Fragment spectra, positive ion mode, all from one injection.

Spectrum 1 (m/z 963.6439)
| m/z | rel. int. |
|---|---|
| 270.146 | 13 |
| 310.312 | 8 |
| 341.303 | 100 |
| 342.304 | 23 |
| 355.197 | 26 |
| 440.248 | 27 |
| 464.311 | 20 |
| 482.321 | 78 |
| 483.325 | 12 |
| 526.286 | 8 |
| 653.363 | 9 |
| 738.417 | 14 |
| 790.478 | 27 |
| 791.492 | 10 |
Tentative composition C46H97N2O14P2+. Another ion of the same compound would help confirm this. Confidence 0.56. Observed at 6.5 min.

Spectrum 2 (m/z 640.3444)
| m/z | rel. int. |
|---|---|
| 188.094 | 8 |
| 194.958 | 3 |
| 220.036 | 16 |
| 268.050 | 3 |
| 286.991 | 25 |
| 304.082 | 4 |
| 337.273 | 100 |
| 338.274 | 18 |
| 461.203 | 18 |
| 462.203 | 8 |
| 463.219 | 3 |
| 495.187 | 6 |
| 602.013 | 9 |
Tentative composition C29H55NO12P+. Confidence 0.82. Observed at 5.6 min.

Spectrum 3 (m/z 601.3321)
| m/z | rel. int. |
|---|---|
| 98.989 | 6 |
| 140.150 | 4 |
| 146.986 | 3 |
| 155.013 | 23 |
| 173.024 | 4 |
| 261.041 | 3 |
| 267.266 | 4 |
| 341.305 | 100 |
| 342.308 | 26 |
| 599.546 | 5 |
Likely the lipid LPI 18:0 (C27H53O12P, [M+H]+). Confidence 0.76. Observed at 6.3 min.

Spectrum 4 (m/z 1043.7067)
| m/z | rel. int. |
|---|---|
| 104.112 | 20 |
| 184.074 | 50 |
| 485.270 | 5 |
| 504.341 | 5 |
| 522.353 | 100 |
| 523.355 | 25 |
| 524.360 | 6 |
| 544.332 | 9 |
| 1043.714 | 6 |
Composition C52H105N2O14P2+; not identified further. Some main peaks are unassigned, so the spectrum may be mixed. Observed at 6.2 min.

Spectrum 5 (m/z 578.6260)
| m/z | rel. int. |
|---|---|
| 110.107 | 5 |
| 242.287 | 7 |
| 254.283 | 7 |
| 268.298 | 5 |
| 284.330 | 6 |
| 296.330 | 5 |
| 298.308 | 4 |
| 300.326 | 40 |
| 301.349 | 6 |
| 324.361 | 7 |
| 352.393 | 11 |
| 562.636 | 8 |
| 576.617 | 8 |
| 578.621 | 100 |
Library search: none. Tentative formulas, best first: C39H80NO+ (30% of fragment height). Observed at 11.4 min.

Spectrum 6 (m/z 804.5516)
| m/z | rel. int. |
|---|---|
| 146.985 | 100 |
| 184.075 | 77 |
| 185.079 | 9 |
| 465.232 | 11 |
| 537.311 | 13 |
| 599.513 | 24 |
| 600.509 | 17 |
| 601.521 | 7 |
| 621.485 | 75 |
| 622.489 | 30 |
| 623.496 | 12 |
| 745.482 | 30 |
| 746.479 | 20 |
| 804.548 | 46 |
Tentatively the lipid PC 36:4 (C44H80NO8P, [M+Na]+). Confidence 0.59. Observed at 8.3 min.

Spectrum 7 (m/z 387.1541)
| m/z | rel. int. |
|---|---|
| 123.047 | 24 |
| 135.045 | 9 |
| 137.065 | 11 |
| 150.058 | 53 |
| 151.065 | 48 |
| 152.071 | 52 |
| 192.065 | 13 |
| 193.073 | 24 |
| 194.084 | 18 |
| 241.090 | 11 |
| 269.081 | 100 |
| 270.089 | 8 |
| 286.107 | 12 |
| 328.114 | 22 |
Tentatively N-Acetyldopamine dimer-3, CC(=O)NCCc1ccc2c(c1)OC(NC(C)=O)C(c1ccc(O)c(O)c1)O2 or a related isomer (C20H22N2O6, [M+H]+). Likely class: Benzodioxanes. Confidence 0.52. Observed at 3.1 min.
Possible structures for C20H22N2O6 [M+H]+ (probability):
N-Acetyldopamine dimer-3, CC(=O)NCCc1ccc2c(c1)OC(NC(C)=O)C(c1ccc(O)c(O)c1)O2 (0.38)
N-Acetyldopamine dimer-1, CC(=O)NCCc1ccc2c(c1)OC(c1ccc(O)c(O)c1)C(NC(C)=O)O2 (0.35)
none of these (0.27)

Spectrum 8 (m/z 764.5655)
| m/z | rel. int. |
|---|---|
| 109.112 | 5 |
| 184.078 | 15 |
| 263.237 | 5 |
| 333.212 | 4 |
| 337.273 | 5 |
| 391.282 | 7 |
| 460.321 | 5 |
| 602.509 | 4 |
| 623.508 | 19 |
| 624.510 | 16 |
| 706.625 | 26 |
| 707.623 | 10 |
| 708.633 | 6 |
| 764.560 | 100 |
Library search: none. Formula: undetermined. Observed at 9.2 min.

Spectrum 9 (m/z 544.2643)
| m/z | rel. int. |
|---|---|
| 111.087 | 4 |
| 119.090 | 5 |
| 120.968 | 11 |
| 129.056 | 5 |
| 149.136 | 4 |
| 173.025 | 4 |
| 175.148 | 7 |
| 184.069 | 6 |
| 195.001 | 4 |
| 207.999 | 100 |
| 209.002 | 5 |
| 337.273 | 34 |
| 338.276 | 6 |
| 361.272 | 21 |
Tentative composition C24H44NNaO9P+. Likely class: Glycerophospholipids. Confidence 0.59. Observed at 5.6 min.

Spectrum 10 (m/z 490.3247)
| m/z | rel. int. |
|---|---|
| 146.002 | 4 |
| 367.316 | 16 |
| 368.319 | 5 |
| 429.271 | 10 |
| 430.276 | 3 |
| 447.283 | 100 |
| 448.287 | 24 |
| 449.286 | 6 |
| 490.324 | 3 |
Composition C23H50NNaO6P+; not identified further. This scan alone may not settle the call. Observed at 6.7 min.

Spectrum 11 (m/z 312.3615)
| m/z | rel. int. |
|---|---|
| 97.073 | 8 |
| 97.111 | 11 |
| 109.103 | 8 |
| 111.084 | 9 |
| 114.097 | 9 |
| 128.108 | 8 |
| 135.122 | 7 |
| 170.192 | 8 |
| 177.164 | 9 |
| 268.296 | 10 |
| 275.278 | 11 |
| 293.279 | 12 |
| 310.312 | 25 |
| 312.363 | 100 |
Tentative composition C21H46N+. May be an in-source fragment. Observed at 7.9 min.

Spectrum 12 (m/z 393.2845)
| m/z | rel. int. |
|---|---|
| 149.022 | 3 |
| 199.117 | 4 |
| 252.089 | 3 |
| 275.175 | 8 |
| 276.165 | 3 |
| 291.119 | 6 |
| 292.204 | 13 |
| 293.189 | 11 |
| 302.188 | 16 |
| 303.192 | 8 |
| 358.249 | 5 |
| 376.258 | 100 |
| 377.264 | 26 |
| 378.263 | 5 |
Tentative composition C21H37N4O3+. This scan alone may not settle the call. Observed at 5.3 min.

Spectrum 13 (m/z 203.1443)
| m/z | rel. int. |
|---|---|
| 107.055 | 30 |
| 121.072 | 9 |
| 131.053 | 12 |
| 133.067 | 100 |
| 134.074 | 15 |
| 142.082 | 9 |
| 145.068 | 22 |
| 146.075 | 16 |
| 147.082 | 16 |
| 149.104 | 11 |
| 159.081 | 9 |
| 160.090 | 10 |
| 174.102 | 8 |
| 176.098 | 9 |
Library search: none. Formula: undetermined. Losses from the precursor: C4H8 to 147.082. Observed at 5.3 min.

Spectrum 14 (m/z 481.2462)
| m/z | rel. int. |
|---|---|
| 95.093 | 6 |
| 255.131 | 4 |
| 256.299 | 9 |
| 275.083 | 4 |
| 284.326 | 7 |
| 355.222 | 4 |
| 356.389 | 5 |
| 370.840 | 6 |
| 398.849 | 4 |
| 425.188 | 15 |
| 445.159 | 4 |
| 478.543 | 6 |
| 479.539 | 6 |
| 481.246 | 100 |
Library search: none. Formula: undetermined. Losses from the precursor: C4H8 to 425.188. Observed at 7.9 min.

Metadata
Organism: Trachymyrmex septentrionalis
Acquired on: impact
Material: ant
Treatment: Trichoderma sp. JKS1884
Extract: dichloromethane-methanol 2:1
Data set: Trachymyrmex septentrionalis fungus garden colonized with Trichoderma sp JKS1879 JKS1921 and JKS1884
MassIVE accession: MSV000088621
